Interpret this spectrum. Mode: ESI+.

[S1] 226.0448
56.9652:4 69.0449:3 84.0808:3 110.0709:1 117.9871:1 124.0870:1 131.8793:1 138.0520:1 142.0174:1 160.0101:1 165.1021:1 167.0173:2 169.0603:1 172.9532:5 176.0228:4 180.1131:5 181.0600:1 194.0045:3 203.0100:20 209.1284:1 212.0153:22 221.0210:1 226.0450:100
By mass alone: 69.0449 C3H5N2+. Observed at 0.4 min.

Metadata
Organism or sample type: Homo sapiens
MS platform: Q Exactive
This injection: time: Visit1; extract: methanol-water (4:1); method: C18 positive mode Q Exactive; material: blood plasma; clinical group: sleep deprivation; sampling clock time: 5:20
Study: ONR Primary - Human-Plasma
Repository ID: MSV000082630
